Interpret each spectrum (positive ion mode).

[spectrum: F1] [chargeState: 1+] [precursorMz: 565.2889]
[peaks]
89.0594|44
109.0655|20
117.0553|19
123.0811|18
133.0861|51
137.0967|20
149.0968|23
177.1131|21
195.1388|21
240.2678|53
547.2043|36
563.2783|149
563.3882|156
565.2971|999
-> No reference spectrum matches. No formula scored well. Fragments with one fitting formula: 89.0594 C4H9O2+. Retention time: 465 s.

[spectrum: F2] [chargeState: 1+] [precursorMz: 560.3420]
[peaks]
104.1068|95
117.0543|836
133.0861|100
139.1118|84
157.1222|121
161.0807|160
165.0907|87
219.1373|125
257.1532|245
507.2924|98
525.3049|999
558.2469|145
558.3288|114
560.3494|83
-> Ion formula probably C28H50NO10+. Another ion of the same compound would help confirm this. Retention time: 479 s.
Peak assignments: 104.1068 C5H14NO+; 117.0543 C5H9O3+; 139.1118 C9H15O+; 157.1222 C9H17O2+; 161.0807 C7H13O4+; 165.0907 C10H13O2+; 219.1373 C14H19O2+; 257.1532 C17H21O2+; 507.2924 C28H43O8+ (loss of 2 H2O + NH3); 525.3049 C28H45O9+ (loss of H2O + NH3)

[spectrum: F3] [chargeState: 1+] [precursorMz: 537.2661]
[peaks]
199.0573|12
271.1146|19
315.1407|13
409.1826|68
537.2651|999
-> Ion formula probably C26H42NaO10+. Retention time: 484 s.
Peak assignments: 199.0573 C7H12NaO5+; 271.1146 C11H20NaO6+; 315.1407 C13H24NaO7+; 409.1826 C19H30NaO8+; 537.2651 C26H42NaO10+ (precursor)

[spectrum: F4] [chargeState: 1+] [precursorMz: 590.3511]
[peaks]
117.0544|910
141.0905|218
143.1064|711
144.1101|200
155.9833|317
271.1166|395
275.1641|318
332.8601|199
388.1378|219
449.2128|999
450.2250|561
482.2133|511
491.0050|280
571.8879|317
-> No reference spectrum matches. No formula scored well. Fragments with one fitting formula: 143.1064 C8H15O2+, 117.0544 C5H9O3+. Retention time: 509 s.

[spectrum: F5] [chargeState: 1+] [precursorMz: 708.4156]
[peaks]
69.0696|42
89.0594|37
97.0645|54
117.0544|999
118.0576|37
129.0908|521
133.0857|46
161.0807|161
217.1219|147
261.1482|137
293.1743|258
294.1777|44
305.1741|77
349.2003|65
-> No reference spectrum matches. No formula scored well. Fragments with one fitting formula: 129.0908 C7H13O2+, 117.0544 C5H9O3+. Retention time: 480 s.

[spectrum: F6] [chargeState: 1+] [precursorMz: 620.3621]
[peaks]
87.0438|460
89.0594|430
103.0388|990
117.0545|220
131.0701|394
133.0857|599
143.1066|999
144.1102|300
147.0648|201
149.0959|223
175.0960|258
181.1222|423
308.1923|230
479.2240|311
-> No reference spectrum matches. No formula scored well. Fragments with one fitting formula: 149.0959 C10H13O+, 143.1066 C8H15O2+, 131.0701 C6H11O3+, 117.0545 C5H9O3+, 103.0388 C4H7O3+, 89.0594 C4H9O2+, 87.0438 C4H7O2+. Retention time: 461 s.

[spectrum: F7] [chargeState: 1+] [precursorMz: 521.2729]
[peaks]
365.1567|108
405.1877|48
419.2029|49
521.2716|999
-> Ion formula probably C26H42NaO9+. Retention time: 479 s.
Peak assignments: 365.1567 C17H26NaO7+; 405.1877 C20H30NaO7+; 419.2029 C21H32NaO7+; 521.2716 C26H42NaO9+ (precursor)
Possible structures for C26H42O9 [M+Na]+ (probability): Mupirocin F, CC(=CC(=O)OCCCCCCCCC(=O)O)CC1OCC(CC2OC2C(C)C(C)O)C(=O)C1O (9%); Desepoxy-mupirocin P, CC(=CC(=O)OCCCCCCCCC(=O)O)CC1OCC(O)(CC=CC(C)C(C)O)C(O)C1=O (5%); not listed (86%)

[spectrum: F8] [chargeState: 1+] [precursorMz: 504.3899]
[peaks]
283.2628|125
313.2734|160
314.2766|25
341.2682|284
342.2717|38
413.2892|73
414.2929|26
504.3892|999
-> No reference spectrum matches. Candidate ion formulas, none certain: C27H54NO7+ 0.30. Retention time: 515 s.

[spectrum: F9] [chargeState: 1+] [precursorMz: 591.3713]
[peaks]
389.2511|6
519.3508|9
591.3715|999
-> C28H56NaO11+; most likely C28H56O11 as [M+Na]+. No structure assigned. Another ion of the same compound would help confirm this. Retention time: 495 s.

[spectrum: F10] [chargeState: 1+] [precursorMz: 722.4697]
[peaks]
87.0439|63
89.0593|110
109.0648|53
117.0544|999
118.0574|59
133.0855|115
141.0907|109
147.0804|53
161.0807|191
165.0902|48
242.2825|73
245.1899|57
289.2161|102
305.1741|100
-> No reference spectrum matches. Candidate ion formulas, none certain: C36H68NO13+ 0.39. Fragments with one fitting formula: 117.0544 C5H9O3+, 109.0648 C7H9O+, 89.0593 C4H9O2+, 87.0439 C4H7O2+. Retention time: 498 s.

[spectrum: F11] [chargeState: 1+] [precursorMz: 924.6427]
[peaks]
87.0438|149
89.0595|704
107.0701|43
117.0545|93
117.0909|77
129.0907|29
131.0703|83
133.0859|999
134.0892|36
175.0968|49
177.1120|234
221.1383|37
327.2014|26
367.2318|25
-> [M+NH4]+ of C44H90O18; a weak lead is CCCCCCCCCCOCCOCCOCCOCCOCCOCCOCCOCCOCCOCCOCCOCCOCCOCCOCCOCCOCCO or something close to it. Retention time: 462 s.
Peak assignments: 87.0438 C4H7O2+; 89.0595 C4H9O2+; 107.0701 C4H11O3+; 117.0545 C5H9O3+; 117.0909 C6H13O2+; 131.0703 C6H11O3+; 175.0968 C8H15O4+; 177.1120 C8H17O4+
Possible structures for C44H90O18 [M+NH4]+ (probability): CCCCCCCCCCOCCOCCOCCOCCOCCOCCOCCOCCOCCOCCOCCOCCOCCOCCOCCOCCOCCO (41%); not listed (59%)

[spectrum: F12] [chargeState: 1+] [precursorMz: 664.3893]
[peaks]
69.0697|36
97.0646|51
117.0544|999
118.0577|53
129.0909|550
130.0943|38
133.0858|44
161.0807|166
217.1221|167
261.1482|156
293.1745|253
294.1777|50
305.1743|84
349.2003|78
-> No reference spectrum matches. No formula scored well. Fragments with one fitting formula: 129.0909 C7H13O2+, 117.0544 C5H9O3+, 97.0646 C6H9O+. Retention time: 480 s.

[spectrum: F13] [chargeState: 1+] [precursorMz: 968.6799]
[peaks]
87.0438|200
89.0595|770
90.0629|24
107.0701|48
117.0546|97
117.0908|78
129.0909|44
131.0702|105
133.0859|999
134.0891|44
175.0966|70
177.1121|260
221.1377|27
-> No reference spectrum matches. No formula scored well. Fragments with one fitting formula: 131.0702 C6H11O3+, 117.0908 C6H13O2+, 117.0546 C5H9O3+, 89.0595 C4H9O2+, 87.0438 C4H7O2+. Retention time: 460 s.

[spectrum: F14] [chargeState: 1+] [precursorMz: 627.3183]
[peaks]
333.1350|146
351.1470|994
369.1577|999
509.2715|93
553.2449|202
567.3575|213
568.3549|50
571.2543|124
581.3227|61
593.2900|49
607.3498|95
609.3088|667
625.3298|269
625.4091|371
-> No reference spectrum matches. Candidate ion formulas, none certain: C36H43N4O6+ 0.17; C32H51O10S+ 0.14. Losses from the precursor: H2O to 609.3088, C4H8 to 571.2543. Retention time: 474 s.

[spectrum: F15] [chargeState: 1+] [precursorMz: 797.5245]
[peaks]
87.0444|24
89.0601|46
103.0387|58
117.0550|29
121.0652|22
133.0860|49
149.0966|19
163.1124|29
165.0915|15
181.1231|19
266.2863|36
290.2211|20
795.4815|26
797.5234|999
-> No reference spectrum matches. No formula scored well. Fragments with one fitting formula: 165.0915 C10H13O2+, 149.0966 C10H13O+, 121.0652 C8H9O+, 117.0550 C5H9O3+, 103.0387 C4H7O3+, 89.0601 C4H9O2+, 87.0444 C4H7O2+. Retention time: 456 s.

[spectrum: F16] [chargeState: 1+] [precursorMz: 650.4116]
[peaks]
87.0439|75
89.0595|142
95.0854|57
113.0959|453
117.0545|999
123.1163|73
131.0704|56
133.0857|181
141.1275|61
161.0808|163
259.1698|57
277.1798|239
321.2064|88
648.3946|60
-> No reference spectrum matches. Candidate ion formulas, none certain: C32H60NO12+ 0.58. Top candidate: [M+NH4]+ of C32H56O12. Assuming C32H60NO12+: main product ions: 321.2064 C19H29O4+, 277.1798 C17H25O3+, 259.1698 C17H23O2+, 161.0808 C7H13O4+, 141.1275 C9H17O+, 131.0704 C6H11O3+, 123.1163 C9H15+, 117.0545 C5H9O3+, 113.0959 C7H13O+, 95.0854 C7H11+, 89.0595 C4H9O2+, 87.0439 C4H7O2+. Retention time: 451 s.

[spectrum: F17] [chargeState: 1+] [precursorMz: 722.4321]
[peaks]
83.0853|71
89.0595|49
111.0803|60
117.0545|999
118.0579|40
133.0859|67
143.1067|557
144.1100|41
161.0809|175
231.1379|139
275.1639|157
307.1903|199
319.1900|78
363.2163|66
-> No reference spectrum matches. No formula scored well. Fragments with one fitting formula: 143.1067 C8H15O2+, 117.0545 C5H9O3+, 111.0803 C7H11O+, 83.0853 C6H11+. Retention time: 506 s.

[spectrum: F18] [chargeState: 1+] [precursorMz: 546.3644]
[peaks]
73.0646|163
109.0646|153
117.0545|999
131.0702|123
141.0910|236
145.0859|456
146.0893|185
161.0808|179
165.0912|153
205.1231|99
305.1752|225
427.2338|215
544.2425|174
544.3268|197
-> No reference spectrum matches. No formula scored well. Fragments with one fitting formula: 165.0912 C10H13O2+, 145.0859 C7H13O3+, 141.0910 C8H13O2+, 131.0702 C6H11O3+, 117.0545 C5H9O3+, 109.0646 C7H9O+. Retention time: 504 s.

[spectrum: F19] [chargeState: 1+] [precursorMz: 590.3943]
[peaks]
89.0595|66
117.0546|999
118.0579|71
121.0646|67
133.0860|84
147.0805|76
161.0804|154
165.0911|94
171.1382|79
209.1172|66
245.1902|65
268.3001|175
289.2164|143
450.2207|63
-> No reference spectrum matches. Candidate ion formulas, none certain: C36H52N3O4+ 0.09. Fragments with one fitting formula: 171.1382 C10H19O2+, 121.0646 C8H9O+, 117.0546 C5H9O3+, 89.0595 C4H9O2+. Retention time: 502 s.

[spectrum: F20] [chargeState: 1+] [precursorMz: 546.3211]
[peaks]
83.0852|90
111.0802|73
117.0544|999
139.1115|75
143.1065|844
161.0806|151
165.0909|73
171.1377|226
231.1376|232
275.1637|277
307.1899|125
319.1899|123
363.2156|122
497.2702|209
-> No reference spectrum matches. Candidate ion formulas, none certain: C34H44NO5+ 0.61. Assuming C34H44NO5+: main product ions: 497.2702 C33H37O4+, 363.2156 C21H31O5+, 319.1899 C19H27O4+, 307.1899 C18H27O4+, 275.1637 C17H23O3+, 231.1376 C15H19O2+, 171.1377 C10H19O2+, 165.0909 C10H13O2+, 161.0806 C7H13O4+, 143.1065 C8H15O2+, 139.1115 C9H15O+, 117.0544 C5H9O3+, 111.0802 C7H11O+, 83.0852 C6H11+. Retention time: 511 s.

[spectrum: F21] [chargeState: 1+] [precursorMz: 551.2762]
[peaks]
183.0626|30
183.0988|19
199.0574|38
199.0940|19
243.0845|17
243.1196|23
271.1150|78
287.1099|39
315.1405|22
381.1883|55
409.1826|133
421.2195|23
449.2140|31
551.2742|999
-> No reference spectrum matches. Candidate ion formulas, none certain: C27H45NaO8P+ 0.32. Retention time: 512 s.

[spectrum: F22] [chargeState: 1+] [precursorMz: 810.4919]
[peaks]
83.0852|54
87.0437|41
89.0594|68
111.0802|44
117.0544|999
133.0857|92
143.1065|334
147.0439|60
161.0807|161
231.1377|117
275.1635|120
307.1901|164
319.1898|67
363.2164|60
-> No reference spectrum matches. No formula scored well. Fragments with one fitting formula: 143.1065 C8H15O2+, 117.0544 C5H9O3+, 89.0594 C4H9O2+, 83.0852 C6H11+. Retention time: 506 s.

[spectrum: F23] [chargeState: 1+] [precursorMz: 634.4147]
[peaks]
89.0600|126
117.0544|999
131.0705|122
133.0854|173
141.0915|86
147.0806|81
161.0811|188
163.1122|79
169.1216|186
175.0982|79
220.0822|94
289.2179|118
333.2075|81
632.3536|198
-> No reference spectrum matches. Candidate ion formulas, none certain: C32H60NO11+ 0.47. Fragments with one fitting formula: 163.1122 C11H15O+, 141.0915 C8H13O2+, 131.0705 C6H11O3+, 117.0544 C5H9O3+, 89.0600 C4H9O2+. Retention time: 498 s.

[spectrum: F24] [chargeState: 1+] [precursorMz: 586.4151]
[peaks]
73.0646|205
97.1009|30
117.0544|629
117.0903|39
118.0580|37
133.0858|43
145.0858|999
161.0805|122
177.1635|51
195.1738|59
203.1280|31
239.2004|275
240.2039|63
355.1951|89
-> Ion formula probably C28H60NO11+. The call may need more than this one scan. Retention time: 492 s.
Peak assignments: 73.0646 C4H9O+; 117.0544 C5H9O3+; 145.0858 C7H13O3+; 161.0805 C7H13O4+; 177.1635 C13H21+; 195.1738 C13H23O+; 239.2004 C15H27O2+; 355.1951 C15H31O9+

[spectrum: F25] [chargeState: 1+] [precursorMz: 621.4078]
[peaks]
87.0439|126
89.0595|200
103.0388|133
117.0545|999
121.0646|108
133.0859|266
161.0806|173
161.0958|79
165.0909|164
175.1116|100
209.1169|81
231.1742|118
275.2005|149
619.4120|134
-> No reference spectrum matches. No formula scored well. Fragments with one fitting formula: 121.0646 C8H9O+, 117.0545 C5H9O3+, 103.0388 C4H7O3+, 89.0595 C4H9O2+, 87.0439 C4H7O2+. Retention time: 468 s.

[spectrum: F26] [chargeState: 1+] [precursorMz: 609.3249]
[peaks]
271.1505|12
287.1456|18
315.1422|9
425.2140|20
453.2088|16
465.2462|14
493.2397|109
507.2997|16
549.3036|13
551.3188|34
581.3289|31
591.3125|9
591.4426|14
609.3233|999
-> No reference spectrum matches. No formula scored well. Losses from the precursor: CO to 581.3289, C2H4O2 to 549.3036. Retention time: 475 s.

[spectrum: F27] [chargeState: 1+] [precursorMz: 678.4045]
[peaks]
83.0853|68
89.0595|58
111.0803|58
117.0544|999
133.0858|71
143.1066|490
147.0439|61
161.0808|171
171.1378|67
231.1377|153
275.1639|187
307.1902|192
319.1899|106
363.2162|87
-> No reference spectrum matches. Candidate ion formulas, none certain: C33H60NO13+ 0.39. Fragments with one fitting formula: 171.1378 C10H19O2+, 143.1066 C8H15O2+, 117.0544 C5H9O3+, 111.0803 C7H11O+, 89.0595 C4H9O2+, 83.0853 C6H11+. Retention time: 507 s.

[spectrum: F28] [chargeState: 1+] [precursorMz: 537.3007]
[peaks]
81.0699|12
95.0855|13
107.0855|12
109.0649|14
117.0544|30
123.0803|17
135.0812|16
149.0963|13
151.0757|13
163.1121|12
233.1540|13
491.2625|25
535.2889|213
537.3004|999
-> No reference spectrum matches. No formula scored well. Fragments with one fitting formula: 163.1121 C11H15O+, 151.0757 C9H11O2+, 149.0963 C10H13O+, 123.0803 C8H11O+, 117.0544 C5H9O3+, 109.0649 C7H9O+, 107.0855 C8H11+, 95.0855 C7H11+, 81.0699 C6H9+. Retention time: 470 s.

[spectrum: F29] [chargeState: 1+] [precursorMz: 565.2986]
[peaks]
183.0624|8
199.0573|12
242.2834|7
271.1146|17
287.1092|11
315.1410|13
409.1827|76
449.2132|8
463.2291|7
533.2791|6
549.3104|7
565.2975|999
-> Ion formula probably C28H46NaO10+. Retention time: 483 s.
Peak assignments: 183.0624 C7H12NaO4+; 199.0573 C7H12NaO5+; 271.1146 C11H20NaO6+; 287.1092 C11H20NaO7+; 315.1410 C13H24NaO7+; 409.1827 C19H30NaO8+; 449.2132 C22H34NaO8+; 463.2291 C23H36NaO8+; 565.2975 C28H46NaO10+ (precursor)

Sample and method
Sample origin: Ostreopsis
Acquired on: LTQ Orbitrap Elite
Study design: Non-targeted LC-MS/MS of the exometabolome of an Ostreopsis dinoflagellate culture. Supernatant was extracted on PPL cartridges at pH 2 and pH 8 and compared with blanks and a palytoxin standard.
This injection: extract: PPL solid phase extraction at pH 2; material: culture supernatant; method: HCD 25 fragmentation
Project: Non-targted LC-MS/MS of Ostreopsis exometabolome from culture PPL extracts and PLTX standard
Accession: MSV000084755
